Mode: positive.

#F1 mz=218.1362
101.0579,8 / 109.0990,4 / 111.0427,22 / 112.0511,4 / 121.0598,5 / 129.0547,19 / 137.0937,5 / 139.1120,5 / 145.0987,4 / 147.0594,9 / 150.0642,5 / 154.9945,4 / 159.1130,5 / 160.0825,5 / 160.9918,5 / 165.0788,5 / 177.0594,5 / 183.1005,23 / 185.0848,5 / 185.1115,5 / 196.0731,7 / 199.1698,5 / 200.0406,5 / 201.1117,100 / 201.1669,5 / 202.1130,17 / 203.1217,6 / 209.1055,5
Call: Best ion formula, uncertain: C10H20NO4+. A better scan would help confirm this. Observed at 3.4 min.
Ranked candidates for C10H16O4 [M+NH4]+: 1,6-dioxacyclododecane-7,12-dione, O=C1CCCCC(=O)OCCCCO1: 0.07; 2,2-dimethyl-1,4-dioxecane-5,10-dione, CC1(C)COC(=O)CCCCC(=O)O1: 0.06; 2,3-dimethyl-1,4-dioxecane-5,10-dione, CC1OC(=O)CCCCC(=O)OC1C: 0.05; none of these: 0.82

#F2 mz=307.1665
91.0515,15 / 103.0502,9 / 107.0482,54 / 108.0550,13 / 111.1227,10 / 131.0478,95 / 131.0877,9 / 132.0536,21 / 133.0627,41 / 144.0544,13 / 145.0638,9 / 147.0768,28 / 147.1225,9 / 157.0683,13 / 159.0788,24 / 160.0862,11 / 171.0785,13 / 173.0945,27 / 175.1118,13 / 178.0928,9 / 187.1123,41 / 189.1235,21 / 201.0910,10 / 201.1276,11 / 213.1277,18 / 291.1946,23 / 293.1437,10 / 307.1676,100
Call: Best ion formula, uncertain: C21H23O2+. A better scan would help confirm this. Observed at 3.5 min.

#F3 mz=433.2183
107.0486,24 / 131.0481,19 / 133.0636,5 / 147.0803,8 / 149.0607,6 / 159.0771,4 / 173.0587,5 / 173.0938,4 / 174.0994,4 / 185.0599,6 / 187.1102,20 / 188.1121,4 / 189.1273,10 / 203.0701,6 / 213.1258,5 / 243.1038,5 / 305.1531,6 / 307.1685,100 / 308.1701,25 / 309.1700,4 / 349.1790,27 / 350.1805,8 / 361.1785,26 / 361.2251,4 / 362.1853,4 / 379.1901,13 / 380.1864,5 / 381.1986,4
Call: Likely formula C24H32O7 ([M+H]+, ion C24H33O7+). A better scan would help confirm this. Observed at 3.6 min.

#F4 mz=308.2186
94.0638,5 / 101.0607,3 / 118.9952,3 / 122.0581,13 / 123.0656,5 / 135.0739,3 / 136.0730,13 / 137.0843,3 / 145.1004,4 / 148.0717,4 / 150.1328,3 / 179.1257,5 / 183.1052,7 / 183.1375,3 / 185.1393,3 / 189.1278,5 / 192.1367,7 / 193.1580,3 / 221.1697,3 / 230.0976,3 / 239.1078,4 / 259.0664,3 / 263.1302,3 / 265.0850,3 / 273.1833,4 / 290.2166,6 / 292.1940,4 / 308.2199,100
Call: Best ion formula, uncertain: C18H30NO3+. A better scan would help confirm this. Observed at 3.6 min.

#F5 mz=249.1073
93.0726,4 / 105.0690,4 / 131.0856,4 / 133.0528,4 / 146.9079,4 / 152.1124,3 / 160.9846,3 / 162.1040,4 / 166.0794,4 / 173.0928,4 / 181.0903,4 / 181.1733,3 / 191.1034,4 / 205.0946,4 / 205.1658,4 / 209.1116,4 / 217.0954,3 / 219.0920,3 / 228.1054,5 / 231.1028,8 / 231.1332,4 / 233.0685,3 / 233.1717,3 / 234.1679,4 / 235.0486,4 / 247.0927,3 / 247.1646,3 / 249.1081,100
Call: The ion is C12H18NaO4+. This ion alone may not settle the call. Observed at 3.6 min.

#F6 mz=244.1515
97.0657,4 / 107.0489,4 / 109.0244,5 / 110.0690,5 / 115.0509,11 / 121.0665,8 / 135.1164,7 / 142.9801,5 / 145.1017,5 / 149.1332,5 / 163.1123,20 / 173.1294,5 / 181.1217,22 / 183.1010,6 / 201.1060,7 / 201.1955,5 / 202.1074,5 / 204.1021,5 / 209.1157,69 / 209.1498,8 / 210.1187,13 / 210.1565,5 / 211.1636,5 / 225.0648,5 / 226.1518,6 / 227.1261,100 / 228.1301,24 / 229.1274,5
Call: Mass differences fit NH3 to 227.1261. Best ion formula, uncertain: C12H22NO4+. A better scan would help confirm this. Observed at 3.6 min.

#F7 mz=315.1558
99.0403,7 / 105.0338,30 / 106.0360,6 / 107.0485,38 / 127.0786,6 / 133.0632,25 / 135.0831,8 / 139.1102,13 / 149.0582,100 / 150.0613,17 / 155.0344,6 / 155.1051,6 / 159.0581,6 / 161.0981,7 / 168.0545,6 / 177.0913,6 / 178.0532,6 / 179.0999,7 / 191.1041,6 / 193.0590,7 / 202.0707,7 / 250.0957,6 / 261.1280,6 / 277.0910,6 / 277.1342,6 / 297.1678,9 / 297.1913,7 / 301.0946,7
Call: Likely Platyphyllonol, O=C(CCc1ccc(O)cc1)CC(O)CCc1ccc(O)cc1 or a close isomer (C19H22O4, [M+H]+). A better scan would help confirm this. Observed at 3.6 min.
Ranked candidates for C19H22O4 [M+H]+: Platyphyllonol, O=C(CCc1ccc(O)cc1)CC(O)CCc1ccc(O)cc1: 0.30; none of these: 0.70

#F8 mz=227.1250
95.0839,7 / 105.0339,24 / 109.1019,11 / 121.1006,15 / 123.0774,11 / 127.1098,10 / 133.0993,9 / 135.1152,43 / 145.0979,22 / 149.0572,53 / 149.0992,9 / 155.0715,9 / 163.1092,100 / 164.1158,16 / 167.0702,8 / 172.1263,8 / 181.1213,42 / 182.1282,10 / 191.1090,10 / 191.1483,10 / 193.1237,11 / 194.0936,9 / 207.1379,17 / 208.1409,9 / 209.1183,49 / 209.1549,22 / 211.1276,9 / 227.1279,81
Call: Mass differences fit CH2O2 + H2O to 163.1092. Likely formula C12H18O4 ([M+H]+, ion C12H19O4+). A better scan would help confirm this. Observed at 3.6 min.

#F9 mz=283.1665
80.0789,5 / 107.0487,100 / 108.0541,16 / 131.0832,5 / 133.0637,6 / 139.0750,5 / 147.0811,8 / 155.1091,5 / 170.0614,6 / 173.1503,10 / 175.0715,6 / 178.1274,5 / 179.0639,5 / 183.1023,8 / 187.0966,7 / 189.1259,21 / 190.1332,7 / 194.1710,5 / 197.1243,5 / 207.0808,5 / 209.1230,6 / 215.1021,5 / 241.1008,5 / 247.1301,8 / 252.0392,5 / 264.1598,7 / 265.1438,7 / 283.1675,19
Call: Best ion formula, uncertain: C19H23O2+. A better scan would help confirm this. Observed at 3.6 min.

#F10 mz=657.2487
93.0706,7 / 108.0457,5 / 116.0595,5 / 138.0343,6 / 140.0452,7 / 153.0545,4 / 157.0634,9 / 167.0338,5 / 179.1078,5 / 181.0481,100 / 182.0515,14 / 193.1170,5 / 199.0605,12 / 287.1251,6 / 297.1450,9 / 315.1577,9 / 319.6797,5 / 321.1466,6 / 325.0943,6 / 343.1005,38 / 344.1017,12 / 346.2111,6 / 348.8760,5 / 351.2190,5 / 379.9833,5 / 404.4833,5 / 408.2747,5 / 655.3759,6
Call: Best ion formula, uncertain: C34H41O13+. A better scan would help confirm this. Observed at 3.7 min.

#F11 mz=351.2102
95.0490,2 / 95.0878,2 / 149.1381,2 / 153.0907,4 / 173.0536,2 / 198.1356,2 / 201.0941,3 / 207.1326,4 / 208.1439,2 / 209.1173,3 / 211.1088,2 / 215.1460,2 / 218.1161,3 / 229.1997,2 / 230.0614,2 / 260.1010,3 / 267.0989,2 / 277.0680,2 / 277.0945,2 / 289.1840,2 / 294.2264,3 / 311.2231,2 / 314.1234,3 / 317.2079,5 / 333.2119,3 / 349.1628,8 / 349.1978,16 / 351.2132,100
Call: Best ion formula, uncertain: C18H32NaO5+. This ion alone may not settle the call. Observed at 3.7 min.

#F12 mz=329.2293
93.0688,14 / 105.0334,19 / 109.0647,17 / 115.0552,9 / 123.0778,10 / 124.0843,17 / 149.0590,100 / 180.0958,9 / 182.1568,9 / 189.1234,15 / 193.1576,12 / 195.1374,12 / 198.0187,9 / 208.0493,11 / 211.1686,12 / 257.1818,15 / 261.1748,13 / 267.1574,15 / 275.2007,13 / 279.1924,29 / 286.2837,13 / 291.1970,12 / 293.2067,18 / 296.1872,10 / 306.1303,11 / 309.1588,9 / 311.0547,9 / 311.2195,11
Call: Mass differences fit H2O to 311.2195, 2 H2O to 293.2067. Best ion formula, uncertain: C18H33O5+. A better scan would help confirm this. Observed at 3.7 min.

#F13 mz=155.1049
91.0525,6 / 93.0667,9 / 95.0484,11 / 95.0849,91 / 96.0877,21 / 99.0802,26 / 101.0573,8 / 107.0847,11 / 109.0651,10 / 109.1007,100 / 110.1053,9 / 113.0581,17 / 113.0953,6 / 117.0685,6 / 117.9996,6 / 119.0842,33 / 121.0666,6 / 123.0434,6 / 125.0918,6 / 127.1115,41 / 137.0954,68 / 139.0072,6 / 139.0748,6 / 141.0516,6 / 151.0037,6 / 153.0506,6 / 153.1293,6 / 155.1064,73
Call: Mass differences fit 2 H2O to 119.0842, C3H6 to 113.0581. Likely formula C9H14O2 ([M+H]+, ion C9H15O2+). Observed at 3.7 min.
Ranked candidates for C9H14O2 [M+H]+: 5-pent-1-enyloxolan-2-one, CCCC=CC1CCC(=O)O1: 0.13; 5-(3-methylbut-1-enyl)oxolan-2-one, CC(C)C=CC1CCC(=O)O1: 0.04; none of these: 0.83

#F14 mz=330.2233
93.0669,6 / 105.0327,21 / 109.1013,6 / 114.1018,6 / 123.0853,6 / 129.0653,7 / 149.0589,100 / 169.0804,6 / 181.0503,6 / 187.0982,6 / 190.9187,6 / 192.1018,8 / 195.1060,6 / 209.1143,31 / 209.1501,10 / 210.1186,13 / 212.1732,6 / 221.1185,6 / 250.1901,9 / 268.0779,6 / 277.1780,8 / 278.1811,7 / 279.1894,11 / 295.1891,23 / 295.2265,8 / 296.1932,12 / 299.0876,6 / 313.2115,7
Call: Best ion formula, uncertain: C17H32NO5+. A better scan would help confirm this. Observed at 3.7 min.

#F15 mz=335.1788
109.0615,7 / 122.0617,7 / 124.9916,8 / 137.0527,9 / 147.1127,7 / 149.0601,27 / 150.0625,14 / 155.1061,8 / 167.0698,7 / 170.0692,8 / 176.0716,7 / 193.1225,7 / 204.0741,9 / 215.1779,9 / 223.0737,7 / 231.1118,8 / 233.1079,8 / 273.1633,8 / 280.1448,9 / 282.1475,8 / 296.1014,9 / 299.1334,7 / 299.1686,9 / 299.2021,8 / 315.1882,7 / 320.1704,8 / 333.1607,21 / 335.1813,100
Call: Best ion formula, uncertain: C17H28NaO5+. This ion alone may not settle the call. Observed at 3.8 min.

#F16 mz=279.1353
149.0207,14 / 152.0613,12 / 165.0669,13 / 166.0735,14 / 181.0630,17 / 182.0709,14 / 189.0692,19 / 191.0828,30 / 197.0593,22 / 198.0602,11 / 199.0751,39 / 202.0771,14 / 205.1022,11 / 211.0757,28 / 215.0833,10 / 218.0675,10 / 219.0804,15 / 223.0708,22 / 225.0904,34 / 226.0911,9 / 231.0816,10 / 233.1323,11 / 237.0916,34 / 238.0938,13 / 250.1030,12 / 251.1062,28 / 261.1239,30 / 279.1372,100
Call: Mass differences fit H2O to 261.1239, C4H8 to 223.0708. Fragments: 237.0916 C16H13O2+, 225.0904 C15H13O2+, 199.0751 C13H11O2+. Best ion formula, uncertain: C19H19O2+. Observed at 3.8 min.

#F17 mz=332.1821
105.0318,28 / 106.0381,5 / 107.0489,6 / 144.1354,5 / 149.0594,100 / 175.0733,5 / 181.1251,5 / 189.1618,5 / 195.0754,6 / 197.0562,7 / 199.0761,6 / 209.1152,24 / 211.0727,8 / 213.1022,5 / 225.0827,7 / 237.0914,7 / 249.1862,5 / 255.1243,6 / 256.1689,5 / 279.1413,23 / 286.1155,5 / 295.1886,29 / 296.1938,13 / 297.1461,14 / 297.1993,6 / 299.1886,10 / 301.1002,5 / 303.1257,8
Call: Mass differences fit H2O + NH3 to 297.1461. Best ion formula, uncertain: C19H26NO4+. A better scan would help confirm this. Observed at 3.8 min.

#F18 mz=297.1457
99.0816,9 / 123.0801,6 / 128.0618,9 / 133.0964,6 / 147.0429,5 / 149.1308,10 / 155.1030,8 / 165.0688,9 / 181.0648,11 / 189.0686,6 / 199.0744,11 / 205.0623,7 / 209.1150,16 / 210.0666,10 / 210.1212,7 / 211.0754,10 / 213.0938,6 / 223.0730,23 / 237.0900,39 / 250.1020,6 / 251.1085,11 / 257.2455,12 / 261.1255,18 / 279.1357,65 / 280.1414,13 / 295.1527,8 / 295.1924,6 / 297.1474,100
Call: Mass differences fit H2O to 279.1357, 2 H2O to 261.1255. Likely formula C19H20O3 ([M+H]+, ion C19H21O3+). A better scan would help confirm this. Observed at 3.8 min.

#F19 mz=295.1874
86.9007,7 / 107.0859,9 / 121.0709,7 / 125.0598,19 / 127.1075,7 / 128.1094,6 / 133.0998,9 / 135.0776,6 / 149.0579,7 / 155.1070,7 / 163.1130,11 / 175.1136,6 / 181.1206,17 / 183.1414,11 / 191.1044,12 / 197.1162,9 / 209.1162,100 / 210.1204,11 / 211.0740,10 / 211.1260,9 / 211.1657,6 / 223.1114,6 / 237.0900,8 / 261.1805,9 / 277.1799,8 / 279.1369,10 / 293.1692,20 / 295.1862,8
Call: Best ion formula, uncertain: C17H27O4+. A better scan would help confirm this. Observed at 3.8 min.

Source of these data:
Sample origin: Homo sapiens
MS platform: maXis
Preparation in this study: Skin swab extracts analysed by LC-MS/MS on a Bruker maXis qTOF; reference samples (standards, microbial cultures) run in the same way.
Material: skin swab
Study: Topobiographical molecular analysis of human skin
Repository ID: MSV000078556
